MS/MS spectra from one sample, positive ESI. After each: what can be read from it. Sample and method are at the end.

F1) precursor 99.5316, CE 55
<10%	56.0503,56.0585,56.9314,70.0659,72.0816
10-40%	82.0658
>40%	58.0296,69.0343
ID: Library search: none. No formula scored well. The spectrum may be mixed. Eluted at 11.7 min.

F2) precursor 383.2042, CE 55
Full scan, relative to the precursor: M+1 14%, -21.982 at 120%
<10%	51.0345,55.0551 [C4H7+],57.0707 [C4H9+],61.0280,65.9091,67.0551 [C5H7+],69.0707 [C5H9+],79.0551,81.0706 [C6H9+],93.0706 [C7H9+],97.1017,105.0704,107.0861 [C8H11+],109.1016 [C8H13+],119.0860 [C9H11+],130.0655,132.9960,133.1014 [C10H13+],146.0602,147.1171,161.1329,165.0702 [C13H9+],202.2126,212.8074,274.8801,290.1879
10-40%	95.0862 [C7H11+],144.0809,156.0811,180.0891,202.2215,304.8772
>40%	178.0780 [C14H10+•],179.0858 [C14H11+]
ID: Tentatively Tributyl citrate, CCCCOC(=O)CC(O)(CC(=O)OCCCC)C(=O)OCCCC (C18H32O7, [M+Na]+). Likely class: Carboxylic acids and derivatives. This ion alone may not settle the call. Confidence 0.69. Eluted at 11.6 min.

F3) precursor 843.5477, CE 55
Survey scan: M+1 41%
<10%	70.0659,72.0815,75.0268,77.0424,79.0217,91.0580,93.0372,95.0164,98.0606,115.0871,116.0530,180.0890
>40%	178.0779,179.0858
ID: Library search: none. No formula scored well. Small ions: 98.0606 C5H8NO+, 72.0815 C4H10N+. Eluted at 11.7 min.

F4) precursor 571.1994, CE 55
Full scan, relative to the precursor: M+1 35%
<10%	57.0037,67.0550 [C5H7+],71.0864 [C5H11+],73.0293 [C3H5O2+],79.0549 [C6H7+],82.0741,85.0848,96.0894,115.8674,119.0857 [C9H11+],124.1206,128.1074 [C7H14NO+],156.8858,202.0609,242.0608,254.2849,286.8880,304.8600,450.1808
10-40%	57.0708 [C4H9+],84.0816 [C5H10N+],95.0862 [C7H11+],103.0952,123.1173 [C9H15+],180.0894,202.0719,304.8811,311.2950,313.3009
>40%	81.0705 [C6H9+],102.0919 [C5H12NO+],178.0780 [C14H10+•],179.0863 [C14H11+],312.2984
ID: Ion C34H32KN2O4+, likely [M+K]+ of C34H32N2O4; structure open. This ion alone may not settle the call. Confidence 0.87. Eluted at 11.6 min.

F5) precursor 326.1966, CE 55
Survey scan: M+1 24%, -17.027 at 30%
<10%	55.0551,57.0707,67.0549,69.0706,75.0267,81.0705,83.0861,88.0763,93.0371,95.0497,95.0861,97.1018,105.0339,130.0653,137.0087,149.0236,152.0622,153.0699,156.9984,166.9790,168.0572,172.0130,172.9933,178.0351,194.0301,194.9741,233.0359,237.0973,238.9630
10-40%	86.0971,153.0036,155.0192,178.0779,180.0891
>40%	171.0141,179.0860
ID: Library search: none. No formula scored well. Small ions: 86.0971 C5H12N+, 69.0706 C5H9+. Eluted at 11.6 min.

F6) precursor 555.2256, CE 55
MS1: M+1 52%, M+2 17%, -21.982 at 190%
<10%	55.0551,57.0708,60.0452,65.9043,67.0551,69.0708,70.0659,71.0862,81.0706 [C6H9+],83.0861,95.0609 [C5H7N2+],95.0860 [C7H11+],97.1017,105.0340 [C7H5O+],106.0906,109.1014,112.0873,113.0512,119.1094,143.0855,149.0233,166.9794,180.0891,194.0921,194.9745,212.9842,240.2689,252.2694,270.2798,280.0055,283.2628,304.8712,380.7531
10-40%	202.1678
>40%	178.0780 [C14H10+•],179.0858 [C14H11+]
ID: Ion C34H32N2NaO4+, likely [M+Na]+ of C34H32N2O4; structure open. This ion alone may not settle the call. Confidence 0.87. Eluted at 11.6 min.

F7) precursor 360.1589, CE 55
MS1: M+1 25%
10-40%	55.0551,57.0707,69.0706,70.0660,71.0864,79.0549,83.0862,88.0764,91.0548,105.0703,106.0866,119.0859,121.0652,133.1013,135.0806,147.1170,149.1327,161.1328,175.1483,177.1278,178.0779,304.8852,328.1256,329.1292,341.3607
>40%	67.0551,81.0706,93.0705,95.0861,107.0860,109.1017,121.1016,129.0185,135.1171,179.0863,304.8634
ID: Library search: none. Ranked ion formulas (unconfirmed): C15H26N3O5S+ (87% of fragment height); C23H22NO3+ (78% of fragment height). Small ions: 161.1328 C12H17+, 149.1327 C11H17+, 147.1170 C11H15+, 135.1171 C10H15+, 135.0806 C9H11O+, 133.1013 C10H13+, 129.0185 C5H5O4+, 121.1016 C9H13+, 121.0652 C8H9O+, 119.0859 C9H11+, 109.1017 C8H13+, 107.0860 C8H11+, 106.0866 C4H12NO2+, 105.0703 C8H9+, 95.0861 C7H11+, 93.0705 C7H9+, 91.0548 C7H7+, 88.0764 C4H10NO+, 83.0862 C6H11+, 81.0706 C6H9+, 79.0549 C6H7+, 69.0706 C5H9+. Eluted at 11.7 min.

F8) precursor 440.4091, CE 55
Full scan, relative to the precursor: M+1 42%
<10%	55.0551 [C4H7+],69.0707 [C5H9+],71.0863 [C5H11+],83.0862 [C6H11+],91.0549 [C7H7+],131.0857 [C10H11+],161.1327 [C12H17+],173.1328 [C13H17+],175.1486 [C13H19+],178.0779,180.0895,284.2675
10-40%	57.0707 [C4H9+],62.0609 [C2H8NO+],67.0550 [C5H7+],81.0706 [C6H9+],84.0815 [C5H10N+],85.0655 [C5H9O+],93.0704 [C7H9+],105.0704 [C8H9+],107.0860 [C8H11+],109.1017 [C8H13+],119.0860 [C9H11+],121.1014 [C9H13+],123.1173 [C9H15+],133.1017 [C10H13+],135.1171 [C10H15+],145.1015 [C11H13+],147.1171 [C11H15+],159.1171 [C12H15+],179.0860,304.8728,340.3214 [C21H42NO2+]
>40%	95.0861 [C7H11+],102.0919 [C5H12NO+],283.2634 [C18H35O2+]
ID: Ion formula probably C27H54NO3+. This scan alone may not settle the call. Confidence 0.76. Eluted at 11.7 min.

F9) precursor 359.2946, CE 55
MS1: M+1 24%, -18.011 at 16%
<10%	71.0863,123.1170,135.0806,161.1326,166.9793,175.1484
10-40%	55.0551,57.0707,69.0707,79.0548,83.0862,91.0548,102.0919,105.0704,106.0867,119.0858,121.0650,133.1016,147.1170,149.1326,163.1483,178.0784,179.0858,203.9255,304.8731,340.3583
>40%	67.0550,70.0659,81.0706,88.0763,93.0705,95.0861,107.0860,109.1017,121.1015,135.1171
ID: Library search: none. No formula scored well. Small ions: 163.1483 C12H19+, 161.1326 C12H17+, 147.1170 C11H15+, 135.1171 C10H15+, 135.0806 C9H11O+, 133.1016 C10H13+, 123.1170 C9H15+, 121.1015 C9H13+, 121.0650 C8H9O+, 119.0858 C9H11+, 109.1017 C8H13+, 107.0860 C8H11+, 106.0867 C4H12NO2+, 105.0704 C8H9+, 102.0919 C5H12NO+, 95.0861 C7H11+, 93.0705 C7H9+, 91.0548 C7H7+, 88.0763 C4H10NO+, 83.0862 C6H11+, 81.0706 C6H9+, 79.0548 C6H7+, 71.0863 C5H11+, 70.0659 C4H8N+, 67.0550 C5H7+. Eluted at 11.6 min.

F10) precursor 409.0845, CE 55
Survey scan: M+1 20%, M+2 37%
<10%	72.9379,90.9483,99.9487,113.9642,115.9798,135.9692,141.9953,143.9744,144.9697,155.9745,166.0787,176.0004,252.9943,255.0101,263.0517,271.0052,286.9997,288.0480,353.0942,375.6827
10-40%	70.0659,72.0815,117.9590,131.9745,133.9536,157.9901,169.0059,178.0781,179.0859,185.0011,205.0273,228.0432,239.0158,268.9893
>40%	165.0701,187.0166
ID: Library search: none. No formula scored well. Small ions: 72.0815 C4H10N+, 70.0659 C4H8N+. Eluted at 11.7 min.

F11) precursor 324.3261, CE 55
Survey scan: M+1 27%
<10%	55.0187 [C3H3O+],79.0550 [C6H7+],83.0497 [C5H7O+],85.1018 [C6H13+],91.0549 [C7H7+],97.0653 [C6H9O+],100.0762 [C5H10NO+],111.0807 [C7H11O+],114.0917 [C6H12NO+],119.0859 [C9H11+],123.1169 [C9H15+],125.0964 [C8H13O+],135.1168 [C10H15+],147.1171 [C11H15+],149.0232,149.1325 [C11H17+],196.0758
10-40%	55.0551 [C4H7+],57.0707 [C4H9+],67.0550 [C5H7+],71.0862 [C5H11+],86.0607 [C4H8NO+],86.0970 [C5H12N+],93.0372,93.0705 [C7H9+],95.0861 [C7H11+],97.1016 [C7H13+],107.0859 [C8H11+],109.1015 [C8H13+],121.1015 [C9H13+],178.0779,304.8741
>40%	69.0707 [C5H9+],81.0705 [C6H9+],83.0862 [C6H11+],179.0858
ID: Ion formula probably C21H42NO+. Confidence 0.80. Eluted at 11.6 min.

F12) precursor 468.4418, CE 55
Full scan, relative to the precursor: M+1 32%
<10%	61.0016,71.0860 [C5H11+],80.9604,83.0860 [C6H11+],93.9689,133.1015 [C10H13+],183.9621,184.9015,188.0801,304.8780,368.6514,446.0698
10-40%	55.0551 [C4H7+],57.0707 [C4H9+],62.0608 [C2H8NO+],67.0551 [C5H7+],69.0707 [C5H9+],81.0706 [C6H9+],85.0655 [C5H9O+],85.1017 [C6H13+],88.0764 [C4H10NO+],95.0862 [C7H11+],123.1171 [C9H15+],180.0892,283.2637 [C18H35O2+],368.3520
>40%	84.0814 [C5H10N+],102.0919 [C5H12NO+],178.0780,179.0858,311.2945
ID: Ion C29H58NO3+, likely [M+H]+ of C29H57NO3; structure open. Confidence 0.74. Eluted at 11.6 min.

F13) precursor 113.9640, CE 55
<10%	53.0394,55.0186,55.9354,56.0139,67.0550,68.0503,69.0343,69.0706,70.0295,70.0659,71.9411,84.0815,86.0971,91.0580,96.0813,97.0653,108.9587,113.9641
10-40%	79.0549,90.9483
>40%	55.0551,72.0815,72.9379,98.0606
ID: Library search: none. No formula scored well. Eluted at 11.7 min.

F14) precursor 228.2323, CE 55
<10%	65.9274,71.0498 [C4H7O+],72.8909,83.0863 [C6H11+],107.0497,107.0863 [C8H11+],109.1017 [C8H13+],123.1168 [C9H15+],130.1232 [C7H16NO+ loss of C7H14],156.0546
10-40%	55.0550 [C4H7+],67.0550 [C5H7+],69.0706 [C5H9+],71.0863 [C5H11+],74.0607 [C3H8NO+],81.0705 [C6H9+],95.0860 [C7H11+],116.1072 [C6H14NO+],178.0777,179.0857,202.1432,202.1551
>40%	57.0707 [C4H9+],60.0453 [C2H6NO+],88.0763 [C4H10NO+],102.0919 [C5H12NO+],228.2324 [C14H30NO+ precursor]
ID: Likely Tetradecanamide, CCCCCCCCCCCCCC(N)=O or a close isomer (C14H29NO, [M+H]+). Confidence 0.85. Eluted at 11.7 min.
Chance of each structure for C14H29NO [M+H]+: Tetradecanamide, CCCCCCCCCCCCCC(N)=O 85% | something else 15%

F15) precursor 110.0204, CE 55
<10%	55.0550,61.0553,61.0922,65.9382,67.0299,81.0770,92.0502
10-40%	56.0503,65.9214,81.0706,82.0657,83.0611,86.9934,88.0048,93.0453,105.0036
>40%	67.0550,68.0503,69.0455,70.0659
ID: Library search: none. No formula scored well. Eluted at 11.7 min.

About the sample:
Source: Bacteroides thetaiotaomicron
MS platform: Thermo Q-Exactive HF
Study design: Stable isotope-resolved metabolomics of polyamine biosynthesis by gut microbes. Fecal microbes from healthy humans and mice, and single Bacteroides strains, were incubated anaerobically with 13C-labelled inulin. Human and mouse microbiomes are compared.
Run details: treatment: 13C-labelled inulin tracer; method: Fmoc-derivatization-LC-HRMS; time: 24 h; strain: ATCC 29148; material: microbial cells
Dataset: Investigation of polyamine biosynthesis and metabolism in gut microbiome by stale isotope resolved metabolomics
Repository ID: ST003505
